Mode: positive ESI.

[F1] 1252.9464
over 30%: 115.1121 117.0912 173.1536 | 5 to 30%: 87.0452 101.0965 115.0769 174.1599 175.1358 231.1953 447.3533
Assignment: Small ions: 173.1536 C10H21O2+, 117.0912 C6H13O2+, 115.1121 C7H15O+, 101.0965 C6H13O+. Formula: undetermined. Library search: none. Elutes at 6.7 min.

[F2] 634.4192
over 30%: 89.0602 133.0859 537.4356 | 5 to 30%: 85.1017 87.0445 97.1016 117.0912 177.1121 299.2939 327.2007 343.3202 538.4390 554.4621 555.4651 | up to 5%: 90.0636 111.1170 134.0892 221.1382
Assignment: Mass differences fit SO3 to 554.4621. Ion C29H64NO11S+, likely [M+NH4]+ of C29H60O11S; structure open. (p = 0.87). Elutes at 6.3 min.
Chance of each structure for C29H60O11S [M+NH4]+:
CCCCCCCCCCCCCCCOCCOCCOCCOCCOCCOCCOCCOS(=O)(=O)O (in silico) 15%
not listed 85%

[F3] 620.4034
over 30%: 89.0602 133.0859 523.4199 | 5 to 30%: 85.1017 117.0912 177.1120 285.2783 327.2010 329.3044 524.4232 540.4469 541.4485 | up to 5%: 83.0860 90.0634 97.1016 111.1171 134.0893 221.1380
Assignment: Mass differences fit SO3 to 540.4469. [M+NH4]+ of C28H58O11S; probably CCCCCCCCCCCCCCOCCOCCOCCOCCOCCOCCOCCOS(=O)(=O)O or a near isomer. (p = 0.71). Elutes at 6.1 min.
Chance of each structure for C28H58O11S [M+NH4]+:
CCCCCCCCCCCCCCOCCOCCOCCOCCOCCOCCOCCOS(=O)(=O)O 71%
not listed 29%

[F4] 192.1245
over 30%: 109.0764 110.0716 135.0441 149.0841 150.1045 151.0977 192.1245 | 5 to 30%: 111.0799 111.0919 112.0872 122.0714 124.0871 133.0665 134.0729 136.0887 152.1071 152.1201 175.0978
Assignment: Mass differences fit NH3 to 175.0978. Best ion formula, uncertain: C9H14N5+. This scan alone may not settle the call. Elutes at 7.7 min.

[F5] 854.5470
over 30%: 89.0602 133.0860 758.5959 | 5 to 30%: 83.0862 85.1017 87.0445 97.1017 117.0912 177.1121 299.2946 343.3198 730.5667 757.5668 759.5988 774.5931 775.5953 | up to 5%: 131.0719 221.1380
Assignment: Mass differences fit SO3 to 774.5931. Small ions: 133.0860 C6H13O3+, 117.0912 C6H13O2+, 89.0602 C4H9O2+, 87.0445 C4H7O2+, 85.1017 C6H13+. Often a marker: 133.0860 (polyethylene glycol unit), 89.0602 (polyethylene glycol unit); isomers are possible. Formula: undetermined. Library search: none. Elutes at 6.3 min.

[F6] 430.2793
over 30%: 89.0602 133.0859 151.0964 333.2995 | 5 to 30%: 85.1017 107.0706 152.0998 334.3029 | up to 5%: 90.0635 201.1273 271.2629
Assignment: Best ion formula, uncertain: C22H40NO7+. This spectrum alone may not be enough to confirm it. (p = 0.58). Elutes at 5.6 min.

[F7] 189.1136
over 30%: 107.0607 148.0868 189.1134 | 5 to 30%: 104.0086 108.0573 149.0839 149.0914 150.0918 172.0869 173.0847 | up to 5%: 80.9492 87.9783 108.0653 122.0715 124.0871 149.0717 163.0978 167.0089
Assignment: Best ion formula, uncertain: C10H13N4+. (p = 0.88). Elutes at 7.7 min.

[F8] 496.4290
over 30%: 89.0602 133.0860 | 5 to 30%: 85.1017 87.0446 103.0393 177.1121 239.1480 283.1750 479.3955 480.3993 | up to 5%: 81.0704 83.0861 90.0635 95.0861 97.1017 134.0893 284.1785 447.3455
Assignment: Small ions: 133.0860 C6H13O3+, 103.0393 C4H7O3+, 89.0602 C4H9O2+, 87.0446 C4H7O2+, 85.1017 C6H13+. Often a marker: 133.0860 (polyethylene glycol unit), 89.0602 (polyethylene glycol unit); isomers are possible. Formula: undetermined. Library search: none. Elutes at 5.6 min.

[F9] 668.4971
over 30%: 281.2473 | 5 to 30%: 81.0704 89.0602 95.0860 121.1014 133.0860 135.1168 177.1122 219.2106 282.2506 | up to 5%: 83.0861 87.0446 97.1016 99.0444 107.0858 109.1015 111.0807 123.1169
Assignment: Ion C34H70NO11+, likely [M+NH4]+ of C34H66O11; structure open. (p = 0.78). Elutes at 5.7 min.
Chance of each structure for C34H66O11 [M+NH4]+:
CCCCCCC=CCCCCCCCC(=O)OCCOCCOCCOCCOCCOCCOCCOCCOCCO (in silico) 20%
not listed 80%

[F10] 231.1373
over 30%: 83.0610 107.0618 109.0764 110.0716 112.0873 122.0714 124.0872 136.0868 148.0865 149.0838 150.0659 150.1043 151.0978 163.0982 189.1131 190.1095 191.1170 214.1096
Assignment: Small ions: 122.0714 C6H8N3+, 109.0764 C6H9N2+, 83.0610 C4H7N2+. Formula: undetermined. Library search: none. Elutes at 7.6 min.

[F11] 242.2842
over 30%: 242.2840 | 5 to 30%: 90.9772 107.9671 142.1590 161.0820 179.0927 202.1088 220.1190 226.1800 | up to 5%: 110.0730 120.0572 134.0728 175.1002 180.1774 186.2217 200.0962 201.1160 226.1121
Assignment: Mass differences fit C4H8 to 186.2217. Best ion formula, uncertain: C16H36N+. Elutes at 7.7 min.

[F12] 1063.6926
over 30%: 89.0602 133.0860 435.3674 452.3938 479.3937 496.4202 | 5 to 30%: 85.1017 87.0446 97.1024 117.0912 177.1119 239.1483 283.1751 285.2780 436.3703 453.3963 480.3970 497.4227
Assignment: Small ions: 133.0860 C6H13O3+, 117.0912 C6H13O2+, 89.0602 C4H9O2+, 87.0446 C4H7O2+, 85.1017 C6H13+. Often a marker: 133.0860 (polyethylene glycol unit), 89.0602 (polyethylene glycol unit); isomers are possible. Formula: undetermined. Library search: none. Elutes at 6.0 min.

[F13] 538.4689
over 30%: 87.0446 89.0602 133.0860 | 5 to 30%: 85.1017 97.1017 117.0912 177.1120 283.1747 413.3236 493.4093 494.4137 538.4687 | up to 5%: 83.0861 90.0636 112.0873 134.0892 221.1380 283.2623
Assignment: Best ion formula, uncertain: C29H64NO7+. This spectrum alone may not be enough to confirm it. (p = 0.60). Elutes at 5.9 min.
Chance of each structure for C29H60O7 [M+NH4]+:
CCCCCCCCCCCCCCOCC(C)OCC(C)OCC(C)OCCOCCOCCO 22%
not listed 78%

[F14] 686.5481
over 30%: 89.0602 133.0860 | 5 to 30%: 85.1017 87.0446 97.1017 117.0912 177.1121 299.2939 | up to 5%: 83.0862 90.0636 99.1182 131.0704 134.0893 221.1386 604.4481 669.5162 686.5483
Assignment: Small ions: 133.0860 C6H13O3+, 117.0912 C6H13O2+, 89.0602 C4H9O2+, 87.0446 C4H7O2+, 85.1017 C6H13+. Often a marker: 133.0860 (polyethylene glycol unit), 89.0602 (polyethylene glycol unit); isomers are possible. Formula: undetermined. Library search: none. Elutes at 6.3 min.

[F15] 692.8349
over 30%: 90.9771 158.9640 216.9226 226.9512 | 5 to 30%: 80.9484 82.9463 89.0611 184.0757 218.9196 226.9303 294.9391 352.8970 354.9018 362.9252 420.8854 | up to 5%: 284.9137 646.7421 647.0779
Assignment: Likely inorganic or metal-containing ion. (p = 0.80). Elutes at 7.8 min.

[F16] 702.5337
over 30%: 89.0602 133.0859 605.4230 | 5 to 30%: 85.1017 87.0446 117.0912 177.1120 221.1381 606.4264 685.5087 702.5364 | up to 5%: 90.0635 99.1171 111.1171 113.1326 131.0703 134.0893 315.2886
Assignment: Tentatively CCCCCCCCCCCCCOCCOCCOCCOCCOCCOCCOCCOCCOCCOCCOCCO or a related isomer (C35H72O12, [M+NH4]+). (p = 0.51). Elutes at 5.5 min.
Chance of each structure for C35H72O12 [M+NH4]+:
CCCCCCCCCCCCCOCCOCCOCCOCCOCCOCCOCCOCCOCCOCCOCCO 32%
CC(C)CCCCCCCCCCOCCOCCOCCOCCOCCOCCOCCOCCOCCOCCOCCO 4%
not listed 64%

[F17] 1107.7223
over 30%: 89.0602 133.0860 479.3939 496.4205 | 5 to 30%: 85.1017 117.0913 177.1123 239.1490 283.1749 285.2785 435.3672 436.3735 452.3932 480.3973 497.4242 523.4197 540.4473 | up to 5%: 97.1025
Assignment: Small ions: 133.0860 C6H13O3+, 117.0913 C6H13O2+, 89.0602 C4H9O2+, 85.1017 C6H13+. Often a marker: 133.0860 (polyethylene glycol unit), 89.0602 (polyethylene glycol unit); isomers are possible. Formula: undetermined. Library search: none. Elutes at 6.0 min.

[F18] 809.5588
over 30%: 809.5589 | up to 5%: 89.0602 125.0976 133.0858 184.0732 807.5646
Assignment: Small ions: 133.0858 C6H13O3+, 89.0602 C4H9O2+. Often a marker: 133.0858 (polyethylene glycol unit), 89.0602 (polyethylene glycol unit); isomers are possible. Formula: undetermined. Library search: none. Elutes at 5.7 min.

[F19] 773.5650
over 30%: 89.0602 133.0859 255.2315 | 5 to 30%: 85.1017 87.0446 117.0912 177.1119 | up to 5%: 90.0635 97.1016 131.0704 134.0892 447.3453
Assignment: Ion C39H81O14+, likely [M+H]+ of C39H80O14; structure open. (p = 0.77). Elutes at 5.6 min.
Chance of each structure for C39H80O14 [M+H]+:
CCCCCCCCCCCCCOCCOCCOCCOCCOCCOCCOCCOCCOCCOCCOCCOCCOCCO 29%
CC(C)CCCCCCCCCCOCCOCCOCCOCCOCCOCCOCCOCCOCCOCCOCCOCCOCCO 4%
not listed 67%

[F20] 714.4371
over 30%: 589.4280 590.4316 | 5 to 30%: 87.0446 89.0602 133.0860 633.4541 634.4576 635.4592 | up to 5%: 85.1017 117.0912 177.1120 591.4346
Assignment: Small ions: 133.0860 C6H13O3+, 89.0602 C4H9O2+, 87.0446 C4H7O2+. Often a marker: 89.0602 (polyethylene glycol unit); isomers are possible. Formula: undetermined. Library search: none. Elutes at 6.1 min.

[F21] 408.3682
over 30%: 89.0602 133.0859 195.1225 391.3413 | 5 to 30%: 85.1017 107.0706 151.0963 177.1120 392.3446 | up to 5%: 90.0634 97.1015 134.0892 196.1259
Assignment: Mass differences fit NH3 to 391.3413. Tentatively 2-[2-[2-(2-tetradecoxyethoxy)ethoxy]ethoxy]ethanol, CCCCCCCCCCCCCCOCCOCCOCCOCCO or a related isomer (C22H46O5, [M+NH4]+). Likely class: Organooxygen compounds. (p = 0.69). Elutes at 6.0 min.
Chance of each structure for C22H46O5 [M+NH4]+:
2-[2-[2-(2-tetradecoxyethoxy)ethoxy]ethoxy]ethanol, CCCCCCCCCCCCCCOCCOCCOCCOCCO 69%
not listed 31%

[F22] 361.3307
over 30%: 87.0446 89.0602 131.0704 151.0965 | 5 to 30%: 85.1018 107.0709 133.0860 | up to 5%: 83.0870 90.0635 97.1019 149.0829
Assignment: Tentatively 2-[2-(2-pentadecoxyethoxy)ethoxy]ethanol, CCCCCCCCCCCCCCCOCCOCCOCCO or a related isomer (C21H44O4, [M+H]+). Likely class: Organooxygen compounds. (p = 0.54). Elutes at 6.2 min.
Chance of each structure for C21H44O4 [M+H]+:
2-[2-(2-pentadecoxyethoxy)ethoxy]ethanol, CCCCCCCCCCCCCCCOCCOCCOCCO 54%
not listed 46%

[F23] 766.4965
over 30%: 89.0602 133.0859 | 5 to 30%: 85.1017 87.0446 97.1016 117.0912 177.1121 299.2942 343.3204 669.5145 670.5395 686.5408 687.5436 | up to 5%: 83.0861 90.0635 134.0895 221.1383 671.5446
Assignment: Mass differences fit SO3 to 686.5408. Small ions: 133.0859 C6H13O3+, 117.0912 C6H13O2+, 89.0602 C4H9O2+, 87.0446 C4H7O2+, 85.1017 C6H13+. Often a marker: 133.0859 (polyethylene glycol unit), 89.0602 (polyethylene glycol unit); isomers are possible. Formula: undetermined. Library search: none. Elutes at 6.4 min.

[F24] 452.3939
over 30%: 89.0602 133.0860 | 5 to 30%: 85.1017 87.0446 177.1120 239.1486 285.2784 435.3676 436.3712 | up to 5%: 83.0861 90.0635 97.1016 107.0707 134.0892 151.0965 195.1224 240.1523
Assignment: Mass differences fit NH3 to 435.3676. Tentatively CCCCCCCCCCCCCCOCCOCCOCCOCCOCCO or a related isomer (C24H50O6, [M+NH4]+). Likely class: Organooxygen compounds. (p = 0.55). Elutes at 6.1 min.
Chance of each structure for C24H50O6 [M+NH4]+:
CCCCCCCCCCCCCCOCCOCCOCCOCCOCCO 55%
not listed 45%

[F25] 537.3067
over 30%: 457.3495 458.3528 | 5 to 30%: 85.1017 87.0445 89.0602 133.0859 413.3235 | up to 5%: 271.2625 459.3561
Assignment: Mass differences fit SO3 to 457.3495. [M+Na]+ of C24H50O9S; probably CCCCCCCCCCCCCCOCCOCCOCCOCCOCCOS(=O)(=O)O or a near isomer. (p = 0.71). Elutes at 6.0 min.
Chance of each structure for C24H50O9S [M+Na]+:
CCCCCCCCCCCCCCOCCOCCOCCOCCOCCOS(=O)(=O)O 71%
not listed 29%

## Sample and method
Organism or sample type: Homo sapiens
MS platform: Q Exactive
Material: skin swab
Dataset: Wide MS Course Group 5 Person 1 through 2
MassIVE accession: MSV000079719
